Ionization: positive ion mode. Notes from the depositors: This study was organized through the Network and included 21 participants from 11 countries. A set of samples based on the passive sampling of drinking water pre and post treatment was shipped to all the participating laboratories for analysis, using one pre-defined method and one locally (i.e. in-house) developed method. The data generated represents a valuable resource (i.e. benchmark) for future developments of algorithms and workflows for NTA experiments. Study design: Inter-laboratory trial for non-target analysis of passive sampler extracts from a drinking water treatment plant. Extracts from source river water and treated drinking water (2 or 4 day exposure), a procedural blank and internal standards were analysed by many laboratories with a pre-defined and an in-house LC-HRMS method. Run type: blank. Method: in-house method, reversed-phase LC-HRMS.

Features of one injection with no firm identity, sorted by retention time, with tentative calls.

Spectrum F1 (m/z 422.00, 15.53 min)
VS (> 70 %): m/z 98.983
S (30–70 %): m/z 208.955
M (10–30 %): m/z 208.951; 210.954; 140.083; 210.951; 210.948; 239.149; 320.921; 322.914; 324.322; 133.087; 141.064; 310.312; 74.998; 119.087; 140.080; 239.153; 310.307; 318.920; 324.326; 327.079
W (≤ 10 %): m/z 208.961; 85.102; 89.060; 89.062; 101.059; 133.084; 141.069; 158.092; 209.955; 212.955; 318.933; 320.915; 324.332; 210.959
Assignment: Likely inorganic or metal-containing ion. This scan alone may not settle the call.

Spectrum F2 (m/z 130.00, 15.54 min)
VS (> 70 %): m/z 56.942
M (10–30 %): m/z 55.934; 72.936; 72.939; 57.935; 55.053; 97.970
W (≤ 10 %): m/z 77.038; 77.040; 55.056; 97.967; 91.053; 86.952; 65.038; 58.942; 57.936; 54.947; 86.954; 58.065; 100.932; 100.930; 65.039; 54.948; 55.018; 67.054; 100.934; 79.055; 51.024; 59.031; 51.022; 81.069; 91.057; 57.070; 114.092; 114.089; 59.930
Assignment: Formula: undetermined. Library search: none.

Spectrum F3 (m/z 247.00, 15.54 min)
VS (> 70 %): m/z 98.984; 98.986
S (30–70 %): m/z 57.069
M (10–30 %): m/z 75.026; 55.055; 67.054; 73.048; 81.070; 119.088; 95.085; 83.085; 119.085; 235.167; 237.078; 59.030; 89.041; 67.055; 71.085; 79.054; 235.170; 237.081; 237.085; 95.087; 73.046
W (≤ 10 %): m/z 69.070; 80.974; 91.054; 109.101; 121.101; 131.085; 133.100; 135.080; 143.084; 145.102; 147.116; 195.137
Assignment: Low-mass fragments fit 91.054 C7H7+, 79.054 C6H7+. Formula: undetermined. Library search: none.

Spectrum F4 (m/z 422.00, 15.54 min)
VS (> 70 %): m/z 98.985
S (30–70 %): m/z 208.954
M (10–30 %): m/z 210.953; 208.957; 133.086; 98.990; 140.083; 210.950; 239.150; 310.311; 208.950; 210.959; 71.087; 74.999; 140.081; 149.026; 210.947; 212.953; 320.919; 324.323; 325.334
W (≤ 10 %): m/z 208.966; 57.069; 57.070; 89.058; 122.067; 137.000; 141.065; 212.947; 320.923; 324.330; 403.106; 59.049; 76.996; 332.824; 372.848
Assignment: Likely inorganic or metal-containing ion. This scan alone may not settle the call.

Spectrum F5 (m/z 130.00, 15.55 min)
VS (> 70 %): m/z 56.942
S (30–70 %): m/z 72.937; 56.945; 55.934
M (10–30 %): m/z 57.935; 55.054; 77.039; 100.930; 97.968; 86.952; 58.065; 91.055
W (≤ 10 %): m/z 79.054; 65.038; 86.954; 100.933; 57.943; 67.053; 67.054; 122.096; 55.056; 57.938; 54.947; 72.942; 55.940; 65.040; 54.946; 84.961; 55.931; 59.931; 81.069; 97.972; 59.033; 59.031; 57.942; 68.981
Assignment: Formula: undetermined. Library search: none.

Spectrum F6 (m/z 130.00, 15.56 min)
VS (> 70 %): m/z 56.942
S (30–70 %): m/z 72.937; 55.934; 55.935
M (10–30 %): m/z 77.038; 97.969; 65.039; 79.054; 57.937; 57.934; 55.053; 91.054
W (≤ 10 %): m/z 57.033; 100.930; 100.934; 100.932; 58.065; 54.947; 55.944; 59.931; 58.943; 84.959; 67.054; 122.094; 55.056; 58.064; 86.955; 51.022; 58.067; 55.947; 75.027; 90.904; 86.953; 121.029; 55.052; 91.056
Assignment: Formula: undetermined. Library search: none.

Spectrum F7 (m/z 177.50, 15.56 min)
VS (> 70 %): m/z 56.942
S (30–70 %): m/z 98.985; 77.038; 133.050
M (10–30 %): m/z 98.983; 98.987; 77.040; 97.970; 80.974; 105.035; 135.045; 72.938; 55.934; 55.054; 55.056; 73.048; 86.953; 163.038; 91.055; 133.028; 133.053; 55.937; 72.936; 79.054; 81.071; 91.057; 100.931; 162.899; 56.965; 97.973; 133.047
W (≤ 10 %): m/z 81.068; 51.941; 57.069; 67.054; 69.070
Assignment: Formula: undetermined. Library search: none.

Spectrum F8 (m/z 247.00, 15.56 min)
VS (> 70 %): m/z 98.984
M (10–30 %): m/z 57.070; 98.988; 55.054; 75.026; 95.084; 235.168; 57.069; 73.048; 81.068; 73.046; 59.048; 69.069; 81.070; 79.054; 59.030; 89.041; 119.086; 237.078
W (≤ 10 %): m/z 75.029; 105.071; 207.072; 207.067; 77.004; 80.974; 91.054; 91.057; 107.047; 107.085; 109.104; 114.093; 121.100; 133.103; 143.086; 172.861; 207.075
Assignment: Low-mass fragments fit 91.054 C7H7+, 79.054 C6H7+, 55.054 C4H7+. Formula: undetermined. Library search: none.

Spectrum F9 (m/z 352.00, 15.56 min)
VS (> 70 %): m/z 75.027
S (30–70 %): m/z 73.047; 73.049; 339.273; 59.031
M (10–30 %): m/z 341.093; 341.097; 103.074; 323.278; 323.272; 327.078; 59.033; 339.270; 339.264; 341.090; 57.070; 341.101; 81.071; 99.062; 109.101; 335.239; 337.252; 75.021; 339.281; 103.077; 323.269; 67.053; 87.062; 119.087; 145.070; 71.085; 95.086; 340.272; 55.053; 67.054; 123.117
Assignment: Low-mass fragments fit 123.117 C9H15+, 109.101 C8H13+, 95.086 C7H11+, 67.054 C5H7+, 57.070 C4H9+. Formula: undetermined. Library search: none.

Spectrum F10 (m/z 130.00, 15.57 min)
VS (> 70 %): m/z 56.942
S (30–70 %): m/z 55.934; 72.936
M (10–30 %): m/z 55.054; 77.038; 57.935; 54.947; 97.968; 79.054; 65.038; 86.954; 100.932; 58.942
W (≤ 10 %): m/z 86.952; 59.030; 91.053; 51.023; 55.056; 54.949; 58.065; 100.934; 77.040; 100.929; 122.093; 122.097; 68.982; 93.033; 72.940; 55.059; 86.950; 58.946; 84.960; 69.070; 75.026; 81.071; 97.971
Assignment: Formula: undetermined. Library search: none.

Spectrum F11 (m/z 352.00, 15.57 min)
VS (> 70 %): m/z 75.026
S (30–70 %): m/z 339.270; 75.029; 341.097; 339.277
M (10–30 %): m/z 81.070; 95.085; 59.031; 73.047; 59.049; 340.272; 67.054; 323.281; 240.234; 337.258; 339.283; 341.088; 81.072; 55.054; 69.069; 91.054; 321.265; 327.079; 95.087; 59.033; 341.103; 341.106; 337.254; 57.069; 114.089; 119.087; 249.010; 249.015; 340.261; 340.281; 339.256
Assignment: Low-mass fragments fit 91.054 C7H7+, 81.070 C6H9+, 59.049 C3H7O+, 55.054 C4H7+. Formula: undetermined. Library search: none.

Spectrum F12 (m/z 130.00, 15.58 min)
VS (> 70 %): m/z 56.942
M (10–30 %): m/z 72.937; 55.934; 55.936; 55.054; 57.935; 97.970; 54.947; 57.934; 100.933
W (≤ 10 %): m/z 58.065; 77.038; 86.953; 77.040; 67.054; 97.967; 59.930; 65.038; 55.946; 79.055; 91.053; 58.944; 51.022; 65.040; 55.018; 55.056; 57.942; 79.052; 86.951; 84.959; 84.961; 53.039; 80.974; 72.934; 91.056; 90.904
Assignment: Formula: undetermined. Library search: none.

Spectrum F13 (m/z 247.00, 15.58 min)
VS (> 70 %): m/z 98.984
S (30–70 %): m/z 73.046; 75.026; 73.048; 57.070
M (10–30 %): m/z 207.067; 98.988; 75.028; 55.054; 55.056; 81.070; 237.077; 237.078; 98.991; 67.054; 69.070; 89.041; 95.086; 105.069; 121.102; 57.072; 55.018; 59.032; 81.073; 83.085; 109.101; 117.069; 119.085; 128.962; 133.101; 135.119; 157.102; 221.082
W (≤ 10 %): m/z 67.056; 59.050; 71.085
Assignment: Low-mass fragments fit 67.054 C5H7+, 55.054 C4H7+. Formula: undetermined. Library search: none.

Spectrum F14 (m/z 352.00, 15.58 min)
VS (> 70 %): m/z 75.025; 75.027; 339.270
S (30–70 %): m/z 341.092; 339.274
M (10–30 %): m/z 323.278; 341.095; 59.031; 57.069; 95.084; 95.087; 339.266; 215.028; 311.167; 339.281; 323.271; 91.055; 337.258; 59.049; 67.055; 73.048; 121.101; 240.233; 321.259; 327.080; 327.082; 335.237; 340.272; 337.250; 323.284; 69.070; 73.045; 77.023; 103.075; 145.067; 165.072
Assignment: Low-mass fragments fit 121.101 C9H13+, 103.075 C5H11O2+, 77.023 C2H5O3+, 69.070 C5H9+, 59.049 C3H7O+. Formula: undetermined. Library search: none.

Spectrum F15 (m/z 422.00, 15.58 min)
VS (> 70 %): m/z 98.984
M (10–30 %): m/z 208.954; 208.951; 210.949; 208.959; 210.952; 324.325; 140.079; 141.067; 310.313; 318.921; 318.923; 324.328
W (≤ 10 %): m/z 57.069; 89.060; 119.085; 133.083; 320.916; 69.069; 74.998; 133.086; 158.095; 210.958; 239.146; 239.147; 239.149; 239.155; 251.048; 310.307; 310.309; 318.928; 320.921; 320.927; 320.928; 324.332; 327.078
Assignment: Likely inorganic or metal-containing ion. This scan alone may not settle the call.

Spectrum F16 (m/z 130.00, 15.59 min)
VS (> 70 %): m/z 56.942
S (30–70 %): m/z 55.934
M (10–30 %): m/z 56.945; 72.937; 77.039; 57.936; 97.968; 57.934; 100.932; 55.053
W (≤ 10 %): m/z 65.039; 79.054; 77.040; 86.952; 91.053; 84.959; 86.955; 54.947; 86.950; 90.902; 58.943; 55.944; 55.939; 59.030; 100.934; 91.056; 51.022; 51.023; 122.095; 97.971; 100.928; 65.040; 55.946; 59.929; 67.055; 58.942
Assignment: Formula: undetermined. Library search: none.
